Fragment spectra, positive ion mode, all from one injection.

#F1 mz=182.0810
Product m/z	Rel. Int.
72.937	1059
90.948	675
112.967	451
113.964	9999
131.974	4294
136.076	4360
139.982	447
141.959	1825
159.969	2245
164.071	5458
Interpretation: Tentative composition C9H12NO3+. Some main peaks are unassigned, so the spectrum may be mixed. Elutes at 2.9 min.

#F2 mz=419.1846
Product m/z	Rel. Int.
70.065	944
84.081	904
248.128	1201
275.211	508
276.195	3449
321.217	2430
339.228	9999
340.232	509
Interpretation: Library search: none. Candidate ion formulas, none certain: C18H31N2O7S+ 0.54. Under C18H31N2O7S+: peaks explained: 339.228 C18H31N2O4+, 321.217 C18H29N2O3+, 276.195 C17H26NO2+, 275.211 C17H27N2O+, 248.128 C14H18NO3+, 84.081 C5H10N+, 70.065 C4H8N+. Precursor loses SO3 to 339.228. Elutes at 2.5 min.

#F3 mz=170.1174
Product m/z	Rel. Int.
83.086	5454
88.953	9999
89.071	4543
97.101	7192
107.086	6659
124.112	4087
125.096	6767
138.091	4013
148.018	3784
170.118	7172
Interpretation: The ion is C9H16NO2+. Elutes at 2.5 min.
Peak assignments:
170.118 C9H16NO2+ (precursor)
138.091 C8H12NO+ loss of CH4O
125.096 C8H13O+ loss of CH3NO
124.112 C8H14N+ loss of CH2O2
107.086 C8H11+ loss of CH5NO2
97.101 C7H13+ loss of C2H3NO2
83.086 C6H11+ loss of C3H5NO2

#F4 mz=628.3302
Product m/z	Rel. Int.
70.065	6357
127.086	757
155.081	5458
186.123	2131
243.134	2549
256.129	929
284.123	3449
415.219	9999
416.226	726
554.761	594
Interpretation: Likely formula C27H45N7O10 ([M+H]+, ion C27H46N7O10+). Likely class: Carboxylic acids and derivatives. Elutes at 2.6 min.
Peak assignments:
415.219 C18H31N4O7+
284.123 C12H18N3O5+
186.123 C8H16N3O2+
155.081 C7H11N2O2+
127.086 C6H11N2O+
70.065 C4H8N+

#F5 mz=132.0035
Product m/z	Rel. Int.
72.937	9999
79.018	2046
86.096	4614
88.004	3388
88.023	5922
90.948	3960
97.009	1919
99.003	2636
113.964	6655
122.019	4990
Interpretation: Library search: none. No confident formula. Elutes at 2.4 min.

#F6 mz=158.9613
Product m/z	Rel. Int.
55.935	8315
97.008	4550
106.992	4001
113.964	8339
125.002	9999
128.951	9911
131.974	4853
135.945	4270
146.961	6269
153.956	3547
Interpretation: Likely inorganic or metal-containing ion. Elutes at 2.6 min.

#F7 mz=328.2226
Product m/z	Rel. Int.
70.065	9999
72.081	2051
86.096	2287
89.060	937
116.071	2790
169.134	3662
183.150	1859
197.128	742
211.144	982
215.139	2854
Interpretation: Tentatively CCC(C)C(NC(=O)C1CCCN1C(=O)C(N)C(C)C)C(=O)O or a related isomer (C16H29N3O4, [M+H]+). Elutes at 2.3 min.
Peak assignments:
215.139 C10H19N2O3+
211.144 C11H19N2O2+
197.128 C10H17N2O2+
183.150 C10H19N2O+
169.134 C9H17N2O+
116.071 C5H10NO2+
86.096 C5H12N+
72.081 C4H10N+
70.065 C4H8N+
Structure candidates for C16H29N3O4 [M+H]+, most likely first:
0.28 Ile-Pro-Val, CCC(C)C(N)C(=O)N1CCCC1C(=O)NC(C(=O)O)C(C)C
0.10 Leu-Pro-Val, CC(C)CC(N)C(=O)N1CCCC1C(=O)NC(C(=O)O)C(C)C
0.03 CCC(C)C(NC(=O)C1CCCN1C(=O)C(N)C(C)C)C(=O)O
0.59 not listed

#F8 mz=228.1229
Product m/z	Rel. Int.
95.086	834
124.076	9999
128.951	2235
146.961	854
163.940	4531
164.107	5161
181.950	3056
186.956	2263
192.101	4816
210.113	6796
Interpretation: Tentative composition C11H18NO4+. Elutes at 2.6 min.
Peak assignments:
210.113 C11H16NO3+ loss of H2O
192.101 C11H14NO2+ loss of 2 H2O
164.107 C10H14NO+ loss of CH2O2 + H2O
124.076 C7H10NO+
95.086 C7H11+

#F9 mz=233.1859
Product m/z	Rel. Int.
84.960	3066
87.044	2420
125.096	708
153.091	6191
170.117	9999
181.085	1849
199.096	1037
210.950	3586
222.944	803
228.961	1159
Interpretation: Tentative composition C11H25N2O3+. Some main peaks are unassigned, so the spectrum may be mixed. Elutes at 2.6 min.

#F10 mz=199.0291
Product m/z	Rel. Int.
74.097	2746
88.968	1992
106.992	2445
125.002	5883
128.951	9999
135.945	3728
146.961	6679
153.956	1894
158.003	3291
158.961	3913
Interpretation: Likely inorganic or metal-containing ion. Elutes at 2.4 min.

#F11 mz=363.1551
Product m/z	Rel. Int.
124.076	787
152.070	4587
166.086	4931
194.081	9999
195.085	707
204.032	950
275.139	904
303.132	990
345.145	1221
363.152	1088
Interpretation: Tentative composition C18H23N2O6+. Elutes at 2.9 min.
Peak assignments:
363.152 C18H23N2O6+ (precursor)
345.145 C18H21N2O5+ loss of H2O
275.139 C15H19N2O3+ loss of C3H4O3
194.081 C10H12NO3+
166.086 C9H12NO2+
152.070 C8H10NO2+
124.076 C7H10NO+

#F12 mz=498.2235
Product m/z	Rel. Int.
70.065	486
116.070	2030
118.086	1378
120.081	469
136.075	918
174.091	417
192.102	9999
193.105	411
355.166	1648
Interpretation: Tentative composition C26H32N3O7+. Elutes at 2.7 min.
Peak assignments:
355.166 C20H23N2O4+
192.102 C11H14NO2+
174.091 C11H12NO+
136.075 C8H10NO+
120.081 C8H10N+
118.086 C5H12NO2+
116.070 C5H10NO2+
70.065 C4H8N+
Structure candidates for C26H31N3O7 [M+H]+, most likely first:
0.11 CC(O)C(=O)NC(Cc1ccccc1)C(=O)NC(Cc1ccc(O)cc1)C(=O)N1CCCC1C(=O)O (in silico)
0.89 not listed

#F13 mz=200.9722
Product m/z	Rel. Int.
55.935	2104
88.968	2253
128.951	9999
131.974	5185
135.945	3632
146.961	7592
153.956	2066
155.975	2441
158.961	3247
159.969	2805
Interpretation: Probably not a sample metabolite as such: iron adduct ion, FeC5H7NO4+. Elutes at 2.3 min.

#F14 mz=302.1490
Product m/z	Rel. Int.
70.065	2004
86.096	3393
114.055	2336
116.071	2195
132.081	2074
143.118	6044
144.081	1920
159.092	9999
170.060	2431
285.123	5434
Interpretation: Likely trp-pro, NC(Cc1c[nH]c2ccccc12)C(=O)N1CCCC1C(=O)O or a close isomer (C16H19N3O3, [M+H]+). Likely class: Carboxylic acids and derivatives. Elutes at 2.5 min.
Peak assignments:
285.123 C16H17N2O3+ loss of NH3
170.060 C11H8NO+
159.092 C10H11N2+
144.081 C10H10N+
143.118 C7H15N2O+
132.081 C9H10N+
116.071 C5H10NO2+
114.055 C5H8NO2+
86.096 C5H12N+
70.065 C4H8N+
Structure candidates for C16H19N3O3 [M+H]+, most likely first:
0.80 trp-pro, NC(Cc1c[nH]c2ccccc12)C(=O)N1CCCC1C(=O)O
0.20 not listed

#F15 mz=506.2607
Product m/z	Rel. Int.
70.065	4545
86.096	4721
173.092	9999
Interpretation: Tentatively CC(C)CC(N)C(=O)N1CCCC1C(=O)NCC(=O)NC(Cc1ccc(O)cc1)C(=O)NCC(=O)O or a related isomer (C24H35N5O7, [M+H]+). Likely class: Polypeptides. Elutes at 2.6 min.
Peak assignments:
173.092 C7H13N2O3+
86.096 C5H12N+
70.065 C4H8N+

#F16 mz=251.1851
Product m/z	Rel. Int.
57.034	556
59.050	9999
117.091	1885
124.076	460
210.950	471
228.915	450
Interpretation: [M+H]+ of C12H26O5; best candidate, uncertain: Tetrapropylene glycol, CC(O)COC(C)COC(C)COC(C)CO. Likely class: Organooxygen compounds. Elutes at 3.0 min.
Peak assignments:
117.091 C6H13O2+
59.050 C3H7O+
57.034 C3H5O+
Structure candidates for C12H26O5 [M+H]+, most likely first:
0.63 Tetrapropylene glycol, CC(O)COC(C)COC(C)COC(C)CO
0.05 CC(O)COC(C)COCC(C)OCC(C)O
0.32 not listed

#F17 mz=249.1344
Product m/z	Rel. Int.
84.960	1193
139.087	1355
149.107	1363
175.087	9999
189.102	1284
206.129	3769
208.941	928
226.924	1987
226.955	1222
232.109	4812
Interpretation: Tentative composition C12H17N4O2+. Elutes at 2.4 min.
Peak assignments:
206.129 C11H16N3O+ loss of HNCO
189.102 C11H13N2O+ loss of CH4N2O
175.087 C10H11N2O+ loss of C2H6N2O
149.107 C9H13N2+
139.087 C7H11N2O+

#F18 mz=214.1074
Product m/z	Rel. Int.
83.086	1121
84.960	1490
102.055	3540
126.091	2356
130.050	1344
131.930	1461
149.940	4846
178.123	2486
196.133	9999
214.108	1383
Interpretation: Tentative composition C10H16NO4+. This spectrum alone may not be enough to confirm it. Some main peaks are unassigned, so the spectrum may be mixed. Elutes at 2.8 min.

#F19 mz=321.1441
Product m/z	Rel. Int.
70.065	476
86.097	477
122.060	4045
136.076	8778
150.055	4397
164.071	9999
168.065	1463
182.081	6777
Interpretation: The ion is C16H21N2O5+. This scan alone may not settle the call. Elutes at 2.7 min.
Peak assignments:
182.081 C9H12NO3+
168.065 C8H10NO3+
164.071 C9H10NO2+
150.055 C8H8NO2+
136.076 C8H10NO+
122.060 C7H8NO+
86.097 C5H12N+
70.065 C4H8N+

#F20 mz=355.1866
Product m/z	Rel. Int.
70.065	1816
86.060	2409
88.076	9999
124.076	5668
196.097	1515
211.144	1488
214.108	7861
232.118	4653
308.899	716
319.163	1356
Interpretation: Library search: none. Candidate ion formulas, none certain: C17H27N2O6+ 0.35. Small ions: 124.076 C7H10NO+, 88.076 C4H10NO+, 86.060 C4H8NO+, 70.065 C4H8N+. Elutes at 2.5 min.

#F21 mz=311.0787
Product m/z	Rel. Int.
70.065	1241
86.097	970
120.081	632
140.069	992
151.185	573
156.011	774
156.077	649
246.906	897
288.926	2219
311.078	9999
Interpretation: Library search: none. No confident formula. Small ions: 120.081 C8H10N+, 86.097 C5H12N+, 70.065 C4H8N+. Elutes at 2.6 min.

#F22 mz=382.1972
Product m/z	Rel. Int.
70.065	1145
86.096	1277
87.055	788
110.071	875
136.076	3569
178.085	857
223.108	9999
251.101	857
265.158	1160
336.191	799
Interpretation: Tentatively Ser-Tyr-Ile, CCC(C)C(NC(=O)C(Cc1ccc(O)cc1)NC(=O)C(N)CO)C(=O)O or a related isomer (C18H27N3O6, [M+H]+). Elutes at 2.4 min.
Peak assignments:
336.191 C17H26N3O4+ loss of CH2O2
265.158 C17H19N3+•
223.108 C11H15N2O3+
178.085 C10H12NO2+
136.076 C8H10NO+
110.071 C5H8N3+
87.055 C3H7N2O+
86.096 C5H12N+
70.065 C4H8N+
Structure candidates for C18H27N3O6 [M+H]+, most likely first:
0.17 Ser-Tyr-Ile, CCC(C)C(NC(=O)C(Cc1ccc(O)cc1)NC(=O)C(N)CO)C(=O)O
0.13 Ser-Tyr-Leu, CC(C)CC(NC(=O)C(Cc1ccc(O)cc1)NC(=O)C(N)CO)C(=O)O
0.70 not listed

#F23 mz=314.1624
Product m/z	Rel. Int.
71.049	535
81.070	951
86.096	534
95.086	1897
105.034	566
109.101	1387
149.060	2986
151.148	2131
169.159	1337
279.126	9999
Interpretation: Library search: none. No confident formula. Precursor loses H2O + NH3 to 279.126. Small ions: 169.159 C11H21O+, 151.148 C11H19+, 109.101 C8H13+, 95.086 C7H11+, 86.096 C5H12N+, 81.070 C6H9+, 71.049 C4H7O+. Elutes at 2.8 min.

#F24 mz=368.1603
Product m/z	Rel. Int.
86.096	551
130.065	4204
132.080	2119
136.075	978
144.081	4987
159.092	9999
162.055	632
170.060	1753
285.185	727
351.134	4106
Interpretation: Likely Tryptophyltyrosine, NC(Cc1c[nH]c2ccccc12)C(=O)NC(Cc1ccc(O)cc1)C(=O)O or a close isomer (C20H21N3O4, [M+H]+). Likely class: Carboxylic acids and derivatives. Elutes at 2.9 min.
Peak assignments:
351.134 C20H19N2O4+ loss of NH3
170.060 C11H8NO+
162.055 C9H8NO2+
159.092 C10H11N2+
144.081 C10H10N+
136.075 C8H10NO+
132.080 C9H10N+
130.065 C9H8N+
86.096 C5H12N+
Structure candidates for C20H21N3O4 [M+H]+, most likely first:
0.71 Tryptophyltyrosine, NC(Cc1c[nH]c2ccccc12)C(=O)NC(Cc1ccc(O)cc1)C(=O)O
0.04 YW dipeptide, NC(Cc1ccc(O)cc1)C(=O)NC(Cc1c[nH]c2ccccc12)C(=O)O
0.25 not listed

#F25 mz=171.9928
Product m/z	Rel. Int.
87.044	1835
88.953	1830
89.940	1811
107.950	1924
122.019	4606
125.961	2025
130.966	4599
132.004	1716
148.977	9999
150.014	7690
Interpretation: Likely inorganic or metal-containing ion. Elutes at 2.4 min.

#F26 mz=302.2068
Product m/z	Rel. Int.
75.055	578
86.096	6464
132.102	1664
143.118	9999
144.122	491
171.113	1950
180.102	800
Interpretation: Tentatively Gly-Leu-Ile, CCC(C)C(NC(=O)C(CC(C)C)NC(=O)CN)C(=O)O or a related isomer (C14H27N3O4, [M+H]+). Elutes at 2.6 min.
Peak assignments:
171.113 C8H15N2O2+
143.118 C7H15N2O+
132.102 C6H14NO2+
86.096 C5H12N+
75.055 C2H7N2O+
Structure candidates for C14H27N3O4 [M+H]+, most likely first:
0.17 Gly-Ile-Ile, CCC(C)C(NC(=O)C(NC(=O)CN)C(C)CC)C(=O)O
0.05 Gly-Leu-Ile, CCC(C)C(NC(=O)C(CC(C)C)NC(=O)CN)C(=O)O
0.04 Gly-Ile-Leu, CCC(C)C(NC(=O)CN)C(=O)NC(CC(C)C)C(=O)O
0.74 not listed

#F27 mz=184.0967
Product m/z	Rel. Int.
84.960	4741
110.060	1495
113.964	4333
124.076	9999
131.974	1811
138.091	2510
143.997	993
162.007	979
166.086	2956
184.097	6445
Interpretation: Likely formula C9H13NO3 ([M+H]+, ion C9H14NO3+). This scan alone may not settle the call. Elutes at 2.4 min.
Peak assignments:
184.097 C9H14NO3+ (precursor)
166.086 C9H12NO2+ loss of H2O
138.091 C8H12NO+ loss of CH2O2
124.076 C7H10NO+ loss of C2H4O2
110.060 C6H8NO+ loss of C3H6O2
Structure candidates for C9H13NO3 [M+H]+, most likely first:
0.06 CC1(C)OC(=O)C2C(=O)NCCC21
0.04 O=C(O)CC12CCCN1C(=O)CC2 (in silico)
0.90 not listed

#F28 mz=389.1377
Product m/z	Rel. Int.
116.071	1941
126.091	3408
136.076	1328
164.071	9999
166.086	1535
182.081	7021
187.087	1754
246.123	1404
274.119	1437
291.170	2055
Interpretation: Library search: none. Candidate ion formulas, none certain: C16H25N2O7S+ 0.22. Small ions: 136.076 C8H10NO+, 126.091 C7H12NO+, 116.071 C5H10NO2+. Elutes at 2.6 min.

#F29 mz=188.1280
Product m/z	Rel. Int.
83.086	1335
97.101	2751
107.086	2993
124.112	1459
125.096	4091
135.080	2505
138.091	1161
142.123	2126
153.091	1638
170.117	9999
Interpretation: [M+H]+ of C9H17NO3; best candidate, uncertain: 9-amino-9-oxononanoic acid, NC(=O)CCCCCCCC(=O)O. Likely class: Fatty Acyls. Elutes at 2.6 min.
Peak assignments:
170.117 C9H16NO2+ loss of H2O
153.091 C9H13O2+ loss of H2O + NH3
142.123 C8H16NO+ loss of CH2O2
138.091 C8H12NO+ loss of CH6O2
135.080 C9H11O+ loss of 2 H2O + NH3
125.096 C8H13O+ loss of CH5NO2
124.112 C8H14N+ loss of CH2O2 + H2O
107.086 C8H11+ loss of CH7NO3
97.101 C7H13+ loss of C2H5NO3
83.086 C6H11+
Structure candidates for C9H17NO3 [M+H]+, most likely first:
0.52 9-amino-9-oxononanoic acid, NC(=O)CCCCCCCC(=O)O
0.07 8-amino-7-oxononanoic acid, CC(N)C(=O)CCCCCC(=O)O
0.05 8-amino-2-methyl-8-oxooctanoic acid, CC(CCCCCC(N)=O)C(=O)O
0.36 not listed

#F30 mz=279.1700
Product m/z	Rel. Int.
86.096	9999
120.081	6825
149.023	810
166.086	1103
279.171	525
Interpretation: Likely H-Leu-Phe-OH, CC(C)CC(N)C(=O)NC(Cc1ccccc1)C(=O)O or a close isomer (C15H22N2O3, [M+H]+). Likely class: Carboxylic acids and derivatives. Elutes at 2.7 min.
Peak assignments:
279.171 C15H23N2O3+ (precursor)
166.086 C9H12NO2+
149.023 C8H5O3+
120.081 C8H10N+
86.096 C5H12N+
Structure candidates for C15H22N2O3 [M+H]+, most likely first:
0.45 H-Leu-Phe-OH, CC(C)CC(N)C(=O)NC(Cc1ccccc1)C(=O)O
0.06 H-Ile-Phe, CCC(C)C(N)C(=O)NC(Cc1ccccc1)C(=O)O
0.49 not listed

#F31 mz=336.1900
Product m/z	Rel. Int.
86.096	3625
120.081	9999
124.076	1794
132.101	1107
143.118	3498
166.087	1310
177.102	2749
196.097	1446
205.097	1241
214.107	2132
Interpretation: Tentative composition C17H26N3O4+. This scan alone may not settle the call. Elutes at 3.0 min.
Peak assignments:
214.107 C10H16NO4+
205.097 C11H13N2O2+
196.097 C10H14NO3+
177.102 C10H13N2O+
166.087 C9H12NO2+
143.118 C7H15N2O+
132.101 C6H14NO2+
124.076 C7H10NO+
120.081 C8H10N+
86.096 C5H12N+
Structure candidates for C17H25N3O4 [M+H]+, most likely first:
0.09 Gly-Phe-Ile, CCC(C)C(NC(=O)C(Cc1ccccc1)NC(=O)CN)C(=O)O
0.08 Gly-Phe-Leu, CC(C)CC(NC(=O)C(Cc1ccccc1)NC(=O)CN)C(=O)O
0.03 Phe-Gly-Leu, CC(C)CC(NC(=O)CNC(=O)C(N)Cc1ccccc1)C(=O)O
0.80 not listed

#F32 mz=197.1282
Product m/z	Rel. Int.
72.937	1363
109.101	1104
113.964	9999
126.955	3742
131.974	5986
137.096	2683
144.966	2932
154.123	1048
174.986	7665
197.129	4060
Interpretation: Tentative composition C10H17N2O2+. Some main peaks are unassigned, so the spectrum may be mixed. Elutes at 2.7 min.

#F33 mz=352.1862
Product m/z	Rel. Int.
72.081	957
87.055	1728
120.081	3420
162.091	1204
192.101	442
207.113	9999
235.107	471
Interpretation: Likely Ser-Phe-Val, CC(C)C(NC(=O)C(Cc1ccccc1)NC(=O)C(N)CO)C(=O)O or a close isomer (C17H25N3O5, [M+H]+). Likely class: Carboxylic acids and derivatives. Elutes at 2.4 min.
Peak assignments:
235.107 C12H15N2O3+
207.113 C11H15N2O2+
192.101 C11H14NO2+
162.091 C10H12NO+
120.081 C8H10N+
87.055 C3H7N2O+
72.081 C4H10N+
Structure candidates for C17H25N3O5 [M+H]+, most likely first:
0.74 Ser-Phe-Val, CC(C)C(NC(=O)C(Cc1ccccc1)NC(=O)C(N)CO)C(=O)O
0.03 Phe-Ser-Val, CC(C)C(NC(=O)C(CO)NC(=O)C(N)Cc1ccccc1)C(=O)O
0.23 not listed

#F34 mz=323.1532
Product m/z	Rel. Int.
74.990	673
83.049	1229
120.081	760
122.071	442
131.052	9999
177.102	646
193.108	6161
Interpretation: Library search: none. Candidate ion formulas, none certain: C15H23N4O2S+ 0.71. The first would be C15H22N4O2S as [M+H]+. Under C15H23N4O2S+: assigned ions: 193.108 C9H13N4O+, 177.102 C10H13N2O+, 131.052 C6H11OS+, 122.071 C6H8N3+, 120.081 C8H10N+, 83.049 C5H7O+, 74.990 C2H3OS+. Elutes at 2.3 min.

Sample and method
Source: Mus musculus
MS platform: Q Exactive
Preparation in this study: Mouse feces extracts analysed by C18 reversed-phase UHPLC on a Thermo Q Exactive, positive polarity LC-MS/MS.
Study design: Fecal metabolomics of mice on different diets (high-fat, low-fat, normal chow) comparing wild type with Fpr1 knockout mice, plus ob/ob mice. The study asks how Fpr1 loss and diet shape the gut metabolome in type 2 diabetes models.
This injection: genotype: Fpr1 knockout; medium: high-fat diet; material: feces
Project: SEED - Fpr1
Keywords: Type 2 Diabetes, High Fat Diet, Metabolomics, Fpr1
